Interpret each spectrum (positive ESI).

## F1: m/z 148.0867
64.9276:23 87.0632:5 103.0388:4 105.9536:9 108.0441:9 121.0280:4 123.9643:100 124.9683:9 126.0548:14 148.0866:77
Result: Tentative composition C8H10N3+. This ion alone may not settle the call. Some main peaks are unassigned, so the spectrum may be mixed. Eluted at 482 s.

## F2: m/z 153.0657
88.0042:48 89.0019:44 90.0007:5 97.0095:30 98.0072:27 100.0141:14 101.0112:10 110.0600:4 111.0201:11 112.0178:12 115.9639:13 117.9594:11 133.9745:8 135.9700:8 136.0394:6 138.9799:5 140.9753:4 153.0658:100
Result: Tentative composition C7H9N2O2+. Eluted at 486 s.

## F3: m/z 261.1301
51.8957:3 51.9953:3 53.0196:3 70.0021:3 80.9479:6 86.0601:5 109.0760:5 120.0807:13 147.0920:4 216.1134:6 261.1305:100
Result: Unknown. Eluted at 483 s.

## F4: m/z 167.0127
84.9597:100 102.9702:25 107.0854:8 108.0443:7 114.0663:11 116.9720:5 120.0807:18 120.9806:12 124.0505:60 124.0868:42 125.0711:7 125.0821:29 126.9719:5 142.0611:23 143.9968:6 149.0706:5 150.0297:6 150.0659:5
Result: Likely inorganic or metal-containing ion. A better scan would help confirm this. Eluted at 476 s.

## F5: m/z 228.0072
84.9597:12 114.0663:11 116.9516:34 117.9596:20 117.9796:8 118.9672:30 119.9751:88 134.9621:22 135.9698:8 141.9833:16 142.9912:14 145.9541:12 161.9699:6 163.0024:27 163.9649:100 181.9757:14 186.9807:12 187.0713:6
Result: Likely inorganic or metal-containing ion. Eluted at 483 s.

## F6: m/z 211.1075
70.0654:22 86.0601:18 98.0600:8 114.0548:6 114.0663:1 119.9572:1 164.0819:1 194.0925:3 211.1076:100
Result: [M+H]+ of C10H14N2O3; a weak lead is Cyclic-Pro-hyp, O=C1C2CC(O)CN2C(=O)C2CCCN12 or something close to it. Likely class: Carboxylic acids and derivatives. Eluted at 482 s.
Chance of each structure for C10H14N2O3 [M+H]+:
- Cyclic-Pro-hyp, O=C1C2CC(O)CN2C(=O)C2CCCN12 (0.61)
- something else (0.39)
Peaks:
- m/z 70.0654 C4H8N+
- m/z 86.0601 C4H8NO+
- m/z 98.0600 C5H8NO+
- m/z 114.0548 C5H8NO2+ (C5H7NO lost)
- m/z 211.1076 precursor

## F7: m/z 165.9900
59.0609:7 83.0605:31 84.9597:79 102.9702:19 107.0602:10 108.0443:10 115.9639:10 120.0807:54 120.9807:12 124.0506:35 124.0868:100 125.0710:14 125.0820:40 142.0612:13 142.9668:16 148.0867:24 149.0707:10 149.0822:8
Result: Unknown. Eluted at 474 s.

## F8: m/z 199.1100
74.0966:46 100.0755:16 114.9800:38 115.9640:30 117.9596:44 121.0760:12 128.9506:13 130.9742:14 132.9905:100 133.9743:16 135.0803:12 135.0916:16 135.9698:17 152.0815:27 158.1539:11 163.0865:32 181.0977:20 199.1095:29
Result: Fragments with one fitting formula: 135.0803 C9H11O+, 121.0760 C7H9N2+, 74.0966 C4H12N+. Eluted at 477 s.

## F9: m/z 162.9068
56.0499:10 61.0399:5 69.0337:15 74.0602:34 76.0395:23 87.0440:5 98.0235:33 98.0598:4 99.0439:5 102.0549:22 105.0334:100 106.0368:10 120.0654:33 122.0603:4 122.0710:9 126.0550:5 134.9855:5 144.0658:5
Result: Unassigned. Eluted at 478 s.

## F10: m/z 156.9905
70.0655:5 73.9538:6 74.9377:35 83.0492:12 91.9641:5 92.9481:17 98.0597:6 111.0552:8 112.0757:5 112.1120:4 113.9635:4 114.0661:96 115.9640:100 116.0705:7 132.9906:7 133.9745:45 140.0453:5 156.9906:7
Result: Likely inorganic or metal-containing ion. A better scan would help confirm this. Eluted at 481 s.

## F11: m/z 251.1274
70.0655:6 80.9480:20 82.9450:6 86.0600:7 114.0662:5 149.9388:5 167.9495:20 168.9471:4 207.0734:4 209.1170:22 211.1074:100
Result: Tentative composition C14H19O4+. This spectrum alone may not be enough to confirm it. Some main peaks are unassigned, so the spectrum may be mixed. Eluted at 486 s.

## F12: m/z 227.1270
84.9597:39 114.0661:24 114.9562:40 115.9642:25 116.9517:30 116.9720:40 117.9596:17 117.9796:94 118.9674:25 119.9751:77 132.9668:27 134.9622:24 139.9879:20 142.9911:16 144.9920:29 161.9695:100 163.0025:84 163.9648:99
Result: Fragments with one fitting formula: 114.0661 C4H8N3O+. Eluted at 474 s.

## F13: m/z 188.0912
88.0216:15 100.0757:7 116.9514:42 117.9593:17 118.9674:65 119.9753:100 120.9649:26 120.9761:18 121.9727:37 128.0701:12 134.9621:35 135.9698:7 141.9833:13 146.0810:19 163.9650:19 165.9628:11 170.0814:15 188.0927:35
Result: Tentative composition C8H14NO4+. This spectrum alone may not be enough to confirm it. Some main peaks are unassigned, so the spectrum may be mixed. Eluted at 485 s.

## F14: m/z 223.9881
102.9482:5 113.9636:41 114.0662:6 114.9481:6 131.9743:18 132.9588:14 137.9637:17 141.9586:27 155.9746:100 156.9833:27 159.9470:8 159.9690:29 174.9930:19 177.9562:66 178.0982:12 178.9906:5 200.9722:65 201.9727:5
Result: Likely inorganic or metal-containing ion. Eluted at 485 s.

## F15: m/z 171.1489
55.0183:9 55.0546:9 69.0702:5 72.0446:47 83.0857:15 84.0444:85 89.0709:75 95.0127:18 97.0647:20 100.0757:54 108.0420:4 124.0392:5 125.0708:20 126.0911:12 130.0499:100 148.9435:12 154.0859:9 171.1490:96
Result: Composition C9H19N2O+; not identified further. Eluted at 485 s.
Peaks:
- m/z 55.0183 C3H3O+
- m/z 55.0546 C4H7+
- m/z 69.0702 C5H9+
- m/z 72.0446 C3H6NO+ (C6H13N lost)
- m/z 83.0857 C6H11+ (C3H8N2O lost)
- m/z 84.0444 C4H6NO+ (C5H13N lost)
- m/z 89.0709 C3H9N2O+ (C6H10 lost)
- m/z 97.0647 C6H9O+ (C3H10N2 lost)
- m/z 100.0757 C5H10NO+ (C4H9N lost)
- m/z 126.0911 C7H12NO+ (C2H7N lost)
- m/z 171.1490 precursor

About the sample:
Sample origin: Homo sapiens
MS platform: Q Exactive
Preparation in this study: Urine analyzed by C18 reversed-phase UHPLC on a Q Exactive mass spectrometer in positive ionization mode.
This injection: method: C18 RP-UHPLC positive mode, Q Exactive; material: urine; clinical group: type 1 diabetes
Project: SEED Grants - - Urine
Tags: GNPS, Urine, SEED Grants, Metabolomics
Accession: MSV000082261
